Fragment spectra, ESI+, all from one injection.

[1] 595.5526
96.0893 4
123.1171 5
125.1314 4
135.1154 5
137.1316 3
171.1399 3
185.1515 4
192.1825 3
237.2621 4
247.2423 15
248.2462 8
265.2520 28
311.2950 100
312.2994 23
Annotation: Ranked ion formulas (unconfirmed): C35H71N4O3+, score 0.11. Eluted at 8.7 min.

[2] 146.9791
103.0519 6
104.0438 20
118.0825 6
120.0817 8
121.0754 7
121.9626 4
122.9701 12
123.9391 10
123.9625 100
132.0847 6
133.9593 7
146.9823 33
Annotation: Reads as inorganic or metal-containing ion. (p = 0.80). Eluted at 8.8 min.

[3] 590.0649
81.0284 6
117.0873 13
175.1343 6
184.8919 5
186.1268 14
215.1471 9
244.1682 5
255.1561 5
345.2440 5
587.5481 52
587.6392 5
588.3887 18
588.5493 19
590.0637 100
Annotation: Reads as inorganic or metal-containing ion. This scan alone may not settle the call. (p = 0.78). Eluted at 8.8 min.

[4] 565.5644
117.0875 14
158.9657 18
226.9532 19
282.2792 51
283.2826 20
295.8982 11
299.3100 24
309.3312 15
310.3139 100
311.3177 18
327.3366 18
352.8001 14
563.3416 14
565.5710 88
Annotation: The ion is C36H73N2O2+. This scan alone may not settle the call. Some main peaks are unassigned, so the spectrum may be mixed. Eluted at 8.9 min.

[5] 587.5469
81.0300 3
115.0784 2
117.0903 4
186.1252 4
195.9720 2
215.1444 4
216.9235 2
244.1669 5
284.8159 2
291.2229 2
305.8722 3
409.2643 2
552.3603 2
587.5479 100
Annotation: Best ion formula, uncertain: C36H72N2NaO2+. Another ion of the same compound would help confirm this. Eluted at 8.9 min.

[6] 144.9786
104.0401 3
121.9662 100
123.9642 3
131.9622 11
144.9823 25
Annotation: Reads as inorganic or metal-containing ion. (p = 0.80). Eluted at 9.0 min.

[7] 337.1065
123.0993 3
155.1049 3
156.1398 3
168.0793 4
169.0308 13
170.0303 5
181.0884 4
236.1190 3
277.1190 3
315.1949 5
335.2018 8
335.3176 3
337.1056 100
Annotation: Best ion formula, uncertain: C18H18NaO5+. This scan alone may not settle the call. Eluted at 9.0 min.

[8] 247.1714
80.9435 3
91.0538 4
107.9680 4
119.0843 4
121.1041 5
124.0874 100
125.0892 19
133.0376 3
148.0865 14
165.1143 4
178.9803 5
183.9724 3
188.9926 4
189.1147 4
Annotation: Possibly a dimer of the ion at 124.0874. Ranked ion formulas (unconfirmed): C16H23O2+, score 0.22. Eluted at 9.0 min.

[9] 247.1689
80.9459 11
107.9651 3
124.0871 100 C6H10N3+ loss of C6H9N3
125.0899 5
148.0922 3
149.1298 2
162.0430 4
165.1121 10
174.1097 5
187.0976 3
187.1241 3
206.1319 5
207.1527 4
Annotation: Best ion formula, uncertain: C12H19N6+. This spectrum alone may not be enough to confirm it. (p = 0.69). Eluted at 9.1 min.

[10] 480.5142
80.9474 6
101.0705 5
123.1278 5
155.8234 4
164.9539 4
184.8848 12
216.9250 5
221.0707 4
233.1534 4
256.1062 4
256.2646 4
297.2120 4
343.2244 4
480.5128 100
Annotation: Best ion formula, uncertain: C32H66NO+. This scan alone may not settle the call. Eluted at 9.1 min.

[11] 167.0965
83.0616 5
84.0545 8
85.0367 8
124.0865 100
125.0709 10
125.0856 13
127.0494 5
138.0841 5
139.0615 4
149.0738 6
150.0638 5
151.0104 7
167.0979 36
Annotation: Mass differences fit C2H2O to 125.0856. Eluted at 9.1 min.

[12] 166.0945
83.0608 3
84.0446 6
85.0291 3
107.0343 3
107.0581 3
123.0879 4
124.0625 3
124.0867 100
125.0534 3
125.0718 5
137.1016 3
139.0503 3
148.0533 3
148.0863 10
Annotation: Ranked ion formulas (unconfirmed): C6H13N3NaO+, score 0.10. Low-mass fragments fit 84.0446 C4H6NO+. Eluted at 9.2 min.

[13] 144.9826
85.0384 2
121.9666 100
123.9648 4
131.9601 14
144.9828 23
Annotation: Reads as inorganic or metal-containing ion. (p = 0.80). Eluted at 9.2 min.

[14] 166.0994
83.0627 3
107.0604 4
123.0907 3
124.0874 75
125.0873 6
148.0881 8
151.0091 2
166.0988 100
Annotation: Ranked ion formulas (unconfirmed): C6H17NO2P+, score 0.10. Mass differences fit H2O to 148.0881. Eluted at 9.2 min.

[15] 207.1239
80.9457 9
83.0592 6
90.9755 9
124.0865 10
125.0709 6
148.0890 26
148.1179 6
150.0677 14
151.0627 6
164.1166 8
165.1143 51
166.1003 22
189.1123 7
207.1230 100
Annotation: The ion is C10H15N4O+. This scan alone may not settle the call. Eluted at 9.2 min.

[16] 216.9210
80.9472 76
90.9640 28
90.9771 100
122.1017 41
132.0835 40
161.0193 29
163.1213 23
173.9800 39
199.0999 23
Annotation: Reads as salt cluster ion (C2O2ClF3Na3+). This scan alone may not settle the call. (p = 0.93). Eluted at 9.2 min.

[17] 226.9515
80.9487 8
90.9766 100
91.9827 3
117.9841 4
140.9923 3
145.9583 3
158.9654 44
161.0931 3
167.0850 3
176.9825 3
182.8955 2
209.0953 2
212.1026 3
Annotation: Reads as inorganic or metal-containing ion. (p = 0.80). Eluted at 9.3 min.

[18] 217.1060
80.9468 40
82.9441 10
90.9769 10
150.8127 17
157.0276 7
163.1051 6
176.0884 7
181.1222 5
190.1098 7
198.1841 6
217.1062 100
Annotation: Reads as inorganic or metal-containing ion. This scan alone may not settle the call. (p = 0.76). Eluted at 9.3 min.

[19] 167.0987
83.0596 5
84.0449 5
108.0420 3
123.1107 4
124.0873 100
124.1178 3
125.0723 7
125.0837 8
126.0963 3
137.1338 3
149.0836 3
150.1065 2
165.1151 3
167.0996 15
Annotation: No annotation. Eluted at 9.3 min.

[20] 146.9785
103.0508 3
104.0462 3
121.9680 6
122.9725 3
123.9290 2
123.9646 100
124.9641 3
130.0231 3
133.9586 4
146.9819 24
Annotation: Reads as inorganic or metal-containing ion. (p = 0.80). Eluted at 9.4 min.

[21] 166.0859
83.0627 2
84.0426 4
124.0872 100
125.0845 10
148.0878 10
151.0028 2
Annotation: Best ion formula, uncertain: C9H12NO2+. This scan alone may not settle the call. (p = 0.77). Eluted at 9.4 min.

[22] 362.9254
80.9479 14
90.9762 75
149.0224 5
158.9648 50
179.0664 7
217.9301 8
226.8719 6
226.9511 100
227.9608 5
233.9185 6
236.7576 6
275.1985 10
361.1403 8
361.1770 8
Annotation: Reads as inorganic or metal-containing ion. (p = 0.80). Eluted at 9.4 min.

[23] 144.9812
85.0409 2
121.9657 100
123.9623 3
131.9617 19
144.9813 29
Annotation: Reads as inorganic or metal-containing ion. (p = 0.80). Eluted at 9.5 min.

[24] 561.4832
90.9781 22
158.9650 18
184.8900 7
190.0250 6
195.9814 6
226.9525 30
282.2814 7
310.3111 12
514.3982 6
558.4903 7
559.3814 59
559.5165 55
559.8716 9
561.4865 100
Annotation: Best ion formula, uncertain: C36H65O4+. This scan alone may not settle the call. Eluted at 9.5 min.

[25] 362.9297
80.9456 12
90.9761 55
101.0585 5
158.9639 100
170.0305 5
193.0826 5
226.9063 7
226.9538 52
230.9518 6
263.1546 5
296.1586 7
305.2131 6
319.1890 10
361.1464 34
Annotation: Reads as inorganic or metal-containing ion. (p = 0.80). Eluted at 9.5 min.

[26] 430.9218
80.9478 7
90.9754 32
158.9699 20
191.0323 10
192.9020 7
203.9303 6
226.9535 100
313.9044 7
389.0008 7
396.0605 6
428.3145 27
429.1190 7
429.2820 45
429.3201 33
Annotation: Reads as inorganic or metal-containing ion. This scan alone may not settle the call. (p = 0.54). Eluted at 9.5 min.

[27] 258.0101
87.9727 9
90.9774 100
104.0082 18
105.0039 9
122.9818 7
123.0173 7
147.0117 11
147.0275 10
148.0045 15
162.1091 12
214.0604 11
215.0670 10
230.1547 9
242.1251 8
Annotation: Reads as inorganic or metal-containing ion. This scan alone may not settle the call. (p = 0.52). Eluted at 9.6 min.

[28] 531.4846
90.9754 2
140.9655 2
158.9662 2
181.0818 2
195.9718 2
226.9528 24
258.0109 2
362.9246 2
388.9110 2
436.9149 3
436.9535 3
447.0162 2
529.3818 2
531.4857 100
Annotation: The ion is C32H64N2NaO2+. Another ion of the same compound would help confirm this. Eluted at 9.7 min.

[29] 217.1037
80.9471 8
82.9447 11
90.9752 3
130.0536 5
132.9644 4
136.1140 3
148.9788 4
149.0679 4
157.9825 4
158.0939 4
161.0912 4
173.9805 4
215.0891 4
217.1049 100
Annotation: Reads as inorganic or metal-containing ion. This scan alone may not settle the call. (p = 0.75). Eluted at 9.7 min.

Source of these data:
Mass spectrometer: impact
Sample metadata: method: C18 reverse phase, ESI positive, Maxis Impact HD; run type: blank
Title: Malawi Legume Study
MassIVE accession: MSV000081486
